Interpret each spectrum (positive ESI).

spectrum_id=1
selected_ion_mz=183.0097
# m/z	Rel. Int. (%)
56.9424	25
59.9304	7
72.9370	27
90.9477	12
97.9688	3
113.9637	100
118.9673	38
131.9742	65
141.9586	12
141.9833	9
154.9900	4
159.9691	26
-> Reads as inorganic or metal-containing ion. Confidence 0.80. It comes off at 504 s.

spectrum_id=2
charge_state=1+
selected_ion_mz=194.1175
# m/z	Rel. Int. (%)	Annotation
56.0497	3
58.0652	22	C3H8N+ loss of C8H8O2
58.0677	3
107.0492	20	C7H7O+ loss of C4H9NO
111.9683	3
135.0439	100	C8H7O2+ loss of C3H9N
149.0597	8	C9H9O2+ loss of C2H7N
194.1173	90	C11H16NO2+ (precursor)
-> Tentatively (4-carboxyphenyl)methyl-trimethylazanium, C[N+](C)(C)Cc1ccc(C(=O)O)cc1 (C11H16NO2, [M]+). Confidence 0.57. It comes off at 515 s.
Structure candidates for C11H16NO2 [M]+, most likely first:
  (4-carboxyphenyl)methyl-trimethylazanium, C[N+](C)(C)Cc1ccc(C(=O)O)cc1 (0.57)
  (3-carboxyphenyl)methyl-trimethylazanium, C[N+](C)(C)Cc1cccc(C(=O)O)c1 (0.06)
  not listed (0.37)

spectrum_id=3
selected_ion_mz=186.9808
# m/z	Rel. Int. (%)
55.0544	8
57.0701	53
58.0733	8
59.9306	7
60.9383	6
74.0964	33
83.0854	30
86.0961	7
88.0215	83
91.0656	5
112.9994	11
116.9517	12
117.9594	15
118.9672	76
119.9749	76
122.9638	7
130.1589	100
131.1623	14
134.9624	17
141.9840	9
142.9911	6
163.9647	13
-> Reads as inorganic or metal-containing ion. A better scan would help confirm this. Confidence 0.78. It comes off at 516 s.

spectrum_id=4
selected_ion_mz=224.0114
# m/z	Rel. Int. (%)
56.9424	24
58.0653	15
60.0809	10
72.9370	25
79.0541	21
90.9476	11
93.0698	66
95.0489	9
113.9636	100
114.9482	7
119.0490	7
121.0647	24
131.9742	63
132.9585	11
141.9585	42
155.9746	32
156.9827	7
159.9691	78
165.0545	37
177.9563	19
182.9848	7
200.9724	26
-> Reads as inorganic or metal-containing ion. Confidence 0.80. It comes off at 516 s.

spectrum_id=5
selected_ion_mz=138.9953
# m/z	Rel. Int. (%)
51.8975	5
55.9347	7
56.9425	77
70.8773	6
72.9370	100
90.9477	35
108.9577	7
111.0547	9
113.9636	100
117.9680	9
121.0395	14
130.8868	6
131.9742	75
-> Reads as inorganic or metal-containing ion. Confidence 0.80. It comes off at 513 s.

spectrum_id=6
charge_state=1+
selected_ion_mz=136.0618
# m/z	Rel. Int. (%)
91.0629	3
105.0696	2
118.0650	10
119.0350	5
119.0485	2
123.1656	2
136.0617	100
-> Tentative composition C5H6N5+. It comes off at 511 s.

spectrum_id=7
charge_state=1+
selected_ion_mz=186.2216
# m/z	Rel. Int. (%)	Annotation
57.0701	11	C4H9+ loss of C8H19N
59.9408	1
62.9292	1
74.0964	6	C4H12N+ loss of C8H16
100.9671	1
115.9540	1
116.9715	1
117.9596	1
117.9795	1
118.9674	4
119.9753	4
121.9659	1
128.1432	1	C8H18N+ loss of C4H10
130.1590	19	C8H20N+ loss of C4H8
132.9569	1
133.9645	1
134.9624	1
143.9804	1
144.0661	1
144.0993	1
150.9678	1
186.2216	100	C12H28N+ (precursor)
-> Composition C12H28N+; not identified further. Likely class: Organonitrogen compounds. A better scan would help confirm this. Confidence 0.98. It comes off at 496 s.

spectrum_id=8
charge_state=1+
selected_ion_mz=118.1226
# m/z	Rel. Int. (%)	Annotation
55.0544	2
58.0653	9	C3H8N+ loss of C3H8O
59.0731	9
72.0807	22	C4H10N+ loss of C2H6O
74.0963	7	C4H12N+ loss of C2H4O
86.0963	2	C5H12N+ loss of CH4O
95.0488	1
100.1120	43	C6H14N+ loss of H2O
118.1225	100	C6H16NO+ (precursor)
-> Tentatively N,N-Diethylethanolamine, CCN(CC)CCO (C6H15NO, [M+H]+). Likely class: Organonitrogen compounds. Confidence 0.60. It comes off at 518 s.
Structure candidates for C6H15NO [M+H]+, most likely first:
  N,N-Diethylethanolamine, CCN(CC)CCO (0.60)
  not listed (0.40)

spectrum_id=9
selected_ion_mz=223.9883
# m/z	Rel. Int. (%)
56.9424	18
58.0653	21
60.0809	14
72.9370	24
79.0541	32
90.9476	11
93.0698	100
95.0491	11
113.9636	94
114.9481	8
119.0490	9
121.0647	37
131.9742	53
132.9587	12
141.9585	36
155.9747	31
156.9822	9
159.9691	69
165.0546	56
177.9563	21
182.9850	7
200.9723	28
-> Reads as inorganic or metal-containing ion. Confidence 0.80. It comes off at 502 s.

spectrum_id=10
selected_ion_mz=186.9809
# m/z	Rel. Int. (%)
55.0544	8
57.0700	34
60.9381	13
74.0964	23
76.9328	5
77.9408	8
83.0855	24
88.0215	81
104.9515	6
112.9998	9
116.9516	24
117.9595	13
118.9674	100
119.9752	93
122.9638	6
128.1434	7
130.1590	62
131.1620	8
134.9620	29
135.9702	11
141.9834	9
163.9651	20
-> Reads as inorganic or metal-containing ion. Confidence 0.80. It comes off at 491 s.

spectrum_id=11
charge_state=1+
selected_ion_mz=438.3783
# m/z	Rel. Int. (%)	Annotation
89.0596	100
133.0858	51
135.0322	5
197.8230	6
239.1487	89	C10H23O6+ loss of C13H29N
290.2547	7
308.3039	6
-> Likely formula C23H48O6 ([M+NH4]+, ion C23H52NO6+). Likely class: Organooxygen compounds. Confidence 0.88. It comes off at 507 s.
Structure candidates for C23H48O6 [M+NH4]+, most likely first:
  2-[2-[2-[2-(2-tridecoxyethoxy)ethoxy]ethoxy]ethoxy]ethanol, CCCCCCCCCCCCCOCCOCCOCCOCCOCCO (0.13)
  CCCCCCCCCCCC(C)OCCOCCOCCOCCOCCO (in silico) (0.08)
  CCCCCCCC(CCCCC)OCCOCCOCCOCCOCCO (0.03)
  not listed (0.76)

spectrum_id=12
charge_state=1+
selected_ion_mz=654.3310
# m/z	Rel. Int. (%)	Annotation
55.0543	4
57.0701	32	C4H9+
83.0490	33	C5H7O+
91.0604	3
91.0657	4
147.1169	24	C11H15+
151.0148	4	C4H8O4P+
163.0152	4	C5H8O4P+
169.0756	3
175.0153	7	C6H8O4P+
227.0467	4	C10H12O4P+
239.0465	5	C11H12O4P+
287.3159	3
337.0233	39	C11H15O8P2+
393.0850	23	C15H23O8P2+
469.1185	7	C21H27O8P2+ loss of C12H27N
470.1418	4
525.1799	16	C25H35O8P2+ loss of C8H19N
581.2418	53	C29H43O8P2+ loss of C4H11N
637.3041	100	C33H51O8P2+ loss of NH3
-> Tentatively CC(C)(C)c1ccc(OP2(=O)OCC3(CO2)COP(=O)(Oc2ccc(C(C)(C)C)cc2C(C)(C)C)OC3)c(C(C)(C)C)c1 (C33H50O8P2, [M+NH4]+). Confidence 0.51. It comes off at 512 s.
Structure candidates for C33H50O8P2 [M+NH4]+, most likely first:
  CC(C)(C)c1ccc(OP2(=O)OCC3(CO2)COP(=O)(Oc2ccc(C(C)(C)C)cc2C(C)(C)C)OC3)c(C(C)(C)C)c1 (0.51)
  not listed (0.49)

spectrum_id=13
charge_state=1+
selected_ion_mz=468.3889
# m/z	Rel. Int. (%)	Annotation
53.9155	5
53.9583	6
57.0701	39	C4H9+
58.9118	6
71.0856	32	C5H11+
73.0646	7	C4H9O+
78.0344	7
85.1010	18	C6H13+
89.0597	100
94.9902	6
127.0021	7
127.0607	6
133.0858	44
144.9258	7
177.1117	15
283.1749	24	C12H27O7+ loss of C12H27N
380.8063	7
451.3624	38	C24H51O7+ loss of NH3
-> Tentatively Hexaethylene glycol monododecyl ether, CCCCCCCCCCCCOCCOCCOCCOCCOCCOCCO or a related isomer (C24H50O7, [M+NH4]+). Likely class: Organooxygen compounds. Confidence 0.55. It comes off at 494 s.
Structure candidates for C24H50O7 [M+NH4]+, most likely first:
  Hexaethylene glycol monododecyl ether, CCCCCCCCCCCCOCCOCCOCCOCCOCCOCCO (0.55)
  not listed (0.45)

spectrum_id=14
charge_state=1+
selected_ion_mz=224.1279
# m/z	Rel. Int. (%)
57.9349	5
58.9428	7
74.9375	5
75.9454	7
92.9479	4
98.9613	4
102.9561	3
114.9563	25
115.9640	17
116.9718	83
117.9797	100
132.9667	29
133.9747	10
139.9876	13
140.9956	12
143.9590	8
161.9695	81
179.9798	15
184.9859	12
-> Reads as inorganic or metal-containing ion. Confidence 0.80. It comes off at 495 s.

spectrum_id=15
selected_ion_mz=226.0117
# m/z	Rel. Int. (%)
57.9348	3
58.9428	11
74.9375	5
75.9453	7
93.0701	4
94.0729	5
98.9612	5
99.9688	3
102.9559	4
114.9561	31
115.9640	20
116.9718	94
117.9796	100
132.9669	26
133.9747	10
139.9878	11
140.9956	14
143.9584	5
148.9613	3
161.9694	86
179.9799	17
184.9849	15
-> Reads as inorganic or metal-containing ion. Confidence 0.80. It comes off at 521 s.

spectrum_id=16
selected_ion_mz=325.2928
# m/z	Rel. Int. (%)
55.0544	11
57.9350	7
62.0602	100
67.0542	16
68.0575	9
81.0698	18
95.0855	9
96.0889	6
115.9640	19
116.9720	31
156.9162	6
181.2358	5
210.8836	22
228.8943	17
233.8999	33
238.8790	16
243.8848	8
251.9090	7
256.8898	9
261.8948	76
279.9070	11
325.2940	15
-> Composition C20H38NO2+; not identified further. The selected precursor is its M+1 isotope peak. It comes off at 502 s.

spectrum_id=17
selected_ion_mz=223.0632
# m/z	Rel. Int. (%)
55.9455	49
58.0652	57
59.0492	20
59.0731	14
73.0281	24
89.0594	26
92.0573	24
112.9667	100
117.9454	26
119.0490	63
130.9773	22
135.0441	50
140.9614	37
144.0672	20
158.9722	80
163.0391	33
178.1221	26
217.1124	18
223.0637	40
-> Low-mass fragments fit 89.0594 C4H9O2+, 73.0281 C3H5O2+, 59.0492 C3H7O+, 58.0652 C3H8N+. Often a marker: 89.0594 (polyethylene glycol unit); isomers are possible. No confident formula. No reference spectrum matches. It comes off at 498 s.

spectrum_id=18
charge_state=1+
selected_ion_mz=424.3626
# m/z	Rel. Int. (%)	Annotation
50.9963	6
57.0701	36	C4H9+
59.0819	8
71.0855	23	C5H11+
85.1012	20	C6H13+
89.0596	100
133.0859	46
139.0825	7
170.0748	9
177.1119	9
239.1488	35	C10H23O6+ loss of C12H27N
244.1817	7
245.9243	7
257.2480	13
407.3355	34	C22H47O6+ loss of NH3
-> Tentatively Laureth-5, CCCCCCCCCCCCOCCOCCOCCOCCOCCO or a related isomer (C22H46O6, [M+NH4]+). Confidence 0.67. It comes off at 494 s.
Structure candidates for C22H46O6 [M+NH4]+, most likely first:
  Laureth-5, CCCCCCCCCCCCOCCOCCOCCOCCOCCO (0.67)
  CCCCCC(C)CCCCCOCCOCCOCCOCCOCCO (0.07)
  CCCCCCCCC(C)CCOCCOCCOCCOCCOCCO (0.06)
  CCCCCCC(C)CCCCOCCOCCOCCOCCOCCO (0.03)
  not listed (0.17)

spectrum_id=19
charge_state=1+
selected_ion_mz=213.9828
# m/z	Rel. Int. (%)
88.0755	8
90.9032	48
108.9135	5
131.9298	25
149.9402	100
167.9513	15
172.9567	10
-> Reads as inorganic or metal-containing ion. Confidence 0.80. It comes off at 513 s.

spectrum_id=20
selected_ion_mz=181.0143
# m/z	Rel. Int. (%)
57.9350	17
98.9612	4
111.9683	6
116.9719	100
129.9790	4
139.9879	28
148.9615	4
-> Reads as inorganic or metal-containing ion. Confidence 0.80. It comes off at 504 s.

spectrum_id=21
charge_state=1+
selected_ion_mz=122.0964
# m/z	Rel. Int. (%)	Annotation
56.0496	11	C3H6N+ loss of C5H6
57.0336	6
79.0540	2	C6H7+ loss of C2H5N
79.9837	1
103.0540	1
103.0615	1
104.0704	14
105.0698	21	C8H9+ loss of NH3
122.0963	100	C8H12N+ (precursor)
-> Tentatively Phenethylamine, NCCc1ccccc1 (C8H11N, [M+H]+). Confidence 0.51. It comes off at 520 s.
Structure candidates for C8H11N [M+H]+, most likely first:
  Phenethylamine, NCCc1ccccc1 (0.51)
  not listed (0.49)

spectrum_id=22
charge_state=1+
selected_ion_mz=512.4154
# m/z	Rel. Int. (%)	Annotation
51.0258	6
57.0700	35	C4H9+
71.0854	26	C5H11+
73.0646	6	C4H9O+
85.1014	13	C6H13+
89.0596	100	C4H9O2+
133.0860	47	C6H13O3+
177.1122	19	C8H17O4+
205.9981	7
327.1997	18
355.8560	8
367.7198	7
370.3145	7
441.4660	8
495.3881	16	C26H55O8+ loss of NH3
-> Tentatively Dodecylheptaglycol, CCCCCCCCCCCCOCCOCCOCCOCCOCCOCCOCCO or a related isomer (C26H54O8, [M+NH4]+). Likely class: Organooxygen compounds. Confidence 0.51. It comes off at 494 s.
Structure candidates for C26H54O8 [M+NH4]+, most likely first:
  Dodecylheptaglycol, CCCCCCCCCCCCOCCOCCOCCOCCOCCOCCOCCO (0.51)
  not listed (0.49)

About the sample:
Species: Mus musculus
MS platform: Q Exactive
Sample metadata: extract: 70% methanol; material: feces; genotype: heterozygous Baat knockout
Study: BAAT knockout mouse metabolome
Keywords: Mouse, bile acid, BAAT
